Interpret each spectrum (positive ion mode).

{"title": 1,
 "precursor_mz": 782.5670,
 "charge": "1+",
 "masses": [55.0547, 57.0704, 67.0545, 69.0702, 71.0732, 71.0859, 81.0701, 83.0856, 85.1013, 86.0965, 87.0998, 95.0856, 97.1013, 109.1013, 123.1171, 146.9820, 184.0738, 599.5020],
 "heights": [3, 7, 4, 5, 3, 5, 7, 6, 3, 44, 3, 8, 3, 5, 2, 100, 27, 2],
 "label": ["", "C4H9+", "C5H7+", "C5H9+", "", "C5H11+", "C6H9+", "C6H11+", "", "C5H12N+", "", "C7H11+", "", "C8H13+", "", "C2H5NaO4P+", "", ""]}
ID: Likely formula C42H82NO8P ([M+Na]+, ion C42H82NNaO8P+). Class: Glycerophospholipids. tR 8.2 min.

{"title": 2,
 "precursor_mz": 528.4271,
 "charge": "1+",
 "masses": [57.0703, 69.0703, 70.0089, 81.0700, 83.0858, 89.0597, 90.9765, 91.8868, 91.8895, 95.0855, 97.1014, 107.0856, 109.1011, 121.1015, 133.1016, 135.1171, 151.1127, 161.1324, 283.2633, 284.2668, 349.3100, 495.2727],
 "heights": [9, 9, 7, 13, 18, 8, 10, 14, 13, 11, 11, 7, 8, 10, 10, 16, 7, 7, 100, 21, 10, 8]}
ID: Low-mass fragments fit 161.1324 C12H17+, 135.1171 C10H15+, 133.1016 C10H13+, 121.1015 C9H13+, 109.1011 C8H13+, 107.0856 C8H11+, 97.1014 C7H13+, 95.0855 C7H11+, 89.0597 C4H9O2+, 83.0858 C6H11+, 81.0700 C6H9+, 69.0703 C5H9+, 57.0703 C4H9+. Candidate ion formulas, none certain: C30H58NO6+ 0.35. tR 6.4 min.

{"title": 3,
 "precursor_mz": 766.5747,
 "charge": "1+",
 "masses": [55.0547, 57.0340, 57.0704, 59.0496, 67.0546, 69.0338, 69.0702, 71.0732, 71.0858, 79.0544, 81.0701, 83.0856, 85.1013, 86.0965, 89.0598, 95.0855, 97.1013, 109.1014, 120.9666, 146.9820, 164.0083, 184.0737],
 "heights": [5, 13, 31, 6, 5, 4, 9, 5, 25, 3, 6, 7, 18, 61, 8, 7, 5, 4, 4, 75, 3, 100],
 "label": ["C4H7+", "C3H5O+", "C4H9+", "C3H7O+", "C5H7+", "", "C5H9+", "", "C5H11+", "", "C6H9+", "C6H11+", "C6H13+", "C5H12N+", "", "C7H11+", "C7H13+", "C8H13+", "", "", "", "C5H15NO4P+"]}
ID: Ion formula probably C44H81NO7P+. Class: Glycerophospholipids. tR 6.9 min.

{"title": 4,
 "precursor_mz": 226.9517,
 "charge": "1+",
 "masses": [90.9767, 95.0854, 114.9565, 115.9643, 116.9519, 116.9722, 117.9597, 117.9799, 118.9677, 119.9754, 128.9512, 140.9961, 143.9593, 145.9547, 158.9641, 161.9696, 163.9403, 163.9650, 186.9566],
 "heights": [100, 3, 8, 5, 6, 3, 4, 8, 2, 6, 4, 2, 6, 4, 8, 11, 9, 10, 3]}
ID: Likely inorganic or metal-containing ion. tR 6.2 min.

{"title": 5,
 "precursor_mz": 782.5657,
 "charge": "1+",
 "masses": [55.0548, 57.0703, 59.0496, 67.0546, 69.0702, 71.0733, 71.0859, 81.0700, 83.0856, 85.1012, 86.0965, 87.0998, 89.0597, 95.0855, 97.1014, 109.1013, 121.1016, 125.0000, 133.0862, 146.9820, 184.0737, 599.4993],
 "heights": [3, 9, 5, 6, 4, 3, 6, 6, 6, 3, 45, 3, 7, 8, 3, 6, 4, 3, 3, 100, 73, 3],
 "label": ["", "C4H9+", "C3H7O+", "C5H7+", "C5H9+", "", "C5H11+", "C6H9+", "C6H11+", "", "C5H12N+", "", "", "C7H11+", "", "C8H13+", "", "", "", "C2H5NaO4P+", "", ""]}
ID: Likely formula C42H82NO8P ([M+Na]+, ion C42H82NNaO8P+). Class: Glycerophospholipids. tR 5.6 min.

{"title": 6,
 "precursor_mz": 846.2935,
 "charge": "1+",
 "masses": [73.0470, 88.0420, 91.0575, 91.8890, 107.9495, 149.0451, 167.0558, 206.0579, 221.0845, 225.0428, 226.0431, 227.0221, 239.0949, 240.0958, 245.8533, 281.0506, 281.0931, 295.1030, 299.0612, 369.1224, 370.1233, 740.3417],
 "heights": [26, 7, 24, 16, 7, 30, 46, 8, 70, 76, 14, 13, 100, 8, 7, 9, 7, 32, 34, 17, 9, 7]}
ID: Likely siloxane background ion. tR 8.1 min.

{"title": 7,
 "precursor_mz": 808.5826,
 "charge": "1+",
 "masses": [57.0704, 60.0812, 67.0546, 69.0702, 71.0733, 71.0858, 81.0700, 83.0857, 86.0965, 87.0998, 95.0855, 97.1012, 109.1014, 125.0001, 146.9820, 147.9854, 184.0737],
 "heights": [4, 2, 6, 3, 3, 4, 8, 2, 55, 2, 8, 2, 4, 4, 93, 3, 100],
 "label": ["C4H9+", "", "C5H7+", "", "", "", "C6H9+", "", "C5H12N+", "", "C7H11+", "", "C8H13+", "", "C2H5NaO4P+", "", ""]}
ID: Ion formula probably C44H84NNaO8P+. Class: Glycerophospholipids. tR 5.7 min.

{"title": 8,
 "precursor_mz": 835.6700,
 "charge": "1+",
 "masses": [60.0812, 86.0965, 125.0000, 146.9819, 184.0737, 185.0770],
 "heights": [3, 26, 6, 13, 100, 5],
 "label": ["", "C5H12N+", "", "C2H5NaO4P+", "", ""]}
ID: Ion formula probably C47H93N2NaO6P+. tR 5.9 min.

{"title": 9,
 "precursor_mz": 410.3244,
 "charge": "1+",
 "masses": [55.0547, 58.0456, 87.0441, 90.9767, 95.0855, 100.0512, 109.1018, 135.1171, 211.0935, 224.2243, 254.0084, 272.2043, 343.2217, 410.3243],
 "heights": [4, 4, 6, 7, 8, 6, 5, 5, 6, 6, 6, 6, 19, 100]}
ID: Low-mass fragments fit 135.1171 C10H15+, 95.0855 C7H11+, 87.0441 C4H7O2+, 55.0547 C4H7+. tR 6.0 min.

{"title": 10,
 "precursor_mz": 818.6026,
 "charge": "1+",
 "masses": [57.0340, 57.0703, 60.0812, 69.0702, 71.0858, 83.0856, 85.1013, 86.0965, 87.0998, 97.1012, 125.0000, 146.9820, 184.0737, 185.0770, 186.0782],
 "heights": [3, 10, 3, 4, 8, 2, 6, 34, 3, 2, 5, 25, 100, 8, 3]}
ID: Low-mass fragments fit 86.0965 C5H12N+, 85.1013 C6H13+, 71.0858 C5H11+, 57.0703 C4H9+. tR 6.9 min.

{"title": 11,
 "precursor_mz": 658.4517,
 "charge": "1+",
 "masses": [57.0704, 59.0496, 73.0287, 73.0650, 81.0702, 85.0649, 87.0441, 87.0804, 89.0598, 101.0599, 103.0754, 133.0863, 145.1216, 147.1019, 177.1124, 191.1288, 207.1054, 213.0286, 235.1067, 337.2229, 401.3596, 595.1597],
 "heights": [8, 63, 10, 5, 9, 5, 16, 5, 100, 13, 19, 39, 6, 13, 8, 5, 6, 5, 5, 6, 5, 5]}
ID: Low-mass fragments fit 147.1019 C7H15O3+, 133.0863 C6H13O3+, 103.0754 C5H11O2+, 101.0599 C5H9O2+, 89.0598 C4H9O2+, 87.0804 C5H11O+, 87.0441 C4H7O2+, 81.0702 C6H9+, 73.0650 C4H9O+, 73.0287 C3H5O2+, 59.0496 C3H7O+, 57.0704 C4H9+. Possible markers: 133.0863 (polyethylene glycol unit), 89.0598 (polyethylene glycol unit). tR 6.4 min.

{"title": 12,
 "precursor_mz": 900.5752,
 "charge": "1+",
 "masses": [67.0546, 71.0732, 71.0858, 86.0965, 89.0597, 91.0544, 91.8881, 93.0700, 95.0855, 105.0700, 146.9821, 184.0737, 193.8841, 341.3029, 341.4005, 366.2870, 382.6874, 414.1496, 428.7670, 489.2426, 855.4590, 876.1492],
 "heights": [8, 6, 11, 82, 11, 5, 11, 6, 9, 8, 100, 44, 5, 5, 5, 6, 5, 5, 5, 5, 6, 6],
 "label": ["C5H7+", "", "C5H11+", "C5H12N+", "", "C7H7+", "", "C7H9+", "C7H11+", "C8H9+", "C2H5NaO4P+", "", "", "", "", "", "", "", "", "C34H33O3+", "", ""]}
ID: Ion formula probably C49H84NNaO10P+. This ion alone may not settle the call. tR 6.7 min.

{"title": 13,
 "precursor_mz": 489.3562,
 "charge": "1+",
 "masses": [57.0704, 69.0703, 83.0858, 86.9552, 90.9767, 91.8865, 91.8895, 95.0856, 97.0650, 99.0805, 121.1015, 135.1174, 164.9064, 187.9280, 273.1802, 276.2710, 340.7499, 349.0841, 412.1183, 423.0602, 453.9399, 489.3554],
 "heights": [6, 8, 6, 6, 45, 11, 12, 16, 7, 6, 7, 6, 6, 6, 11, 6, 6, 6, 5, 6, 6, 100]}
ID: Ion formula probably C28H50NaO5+. This ion alone may not settle the call. tR 6.3 min.

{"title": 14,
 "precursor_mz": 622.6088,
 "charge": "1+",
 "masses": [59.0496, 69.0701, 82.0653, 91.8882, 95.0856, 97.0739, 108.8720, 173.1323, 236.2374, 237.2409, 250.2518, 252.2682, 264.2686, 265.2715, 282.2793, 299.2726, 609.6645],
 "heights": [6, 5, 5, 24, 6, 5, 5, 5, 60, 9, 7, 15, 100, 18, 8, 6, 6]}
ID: Low-mass fragments fit 95.0856 C7H11+, 82.0653 C5H8N+, 69.0701 C5H9+, 59.0496 C3H7O+. tR 8.1 min.

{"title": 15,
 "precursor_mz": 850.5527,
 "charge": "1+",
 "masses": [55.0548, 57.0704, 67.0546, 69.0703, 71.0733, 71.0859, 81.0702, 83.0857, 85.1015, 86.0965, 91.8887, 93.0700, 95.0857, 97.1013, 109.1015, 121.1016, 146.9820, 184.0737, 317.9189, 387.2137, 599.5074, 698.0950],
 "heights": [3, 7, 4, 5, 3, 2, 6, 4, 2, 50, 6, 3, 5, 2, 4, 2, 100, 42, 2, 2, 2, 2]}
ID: Low-mass fragments fit 86.0965 C5H12N+, 81.0702 C6H9+, 57.0704 C4H9+. tR 8.2 min.

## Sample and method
Sample origin: Homo sapiens
Instrument: Q Exactive
Study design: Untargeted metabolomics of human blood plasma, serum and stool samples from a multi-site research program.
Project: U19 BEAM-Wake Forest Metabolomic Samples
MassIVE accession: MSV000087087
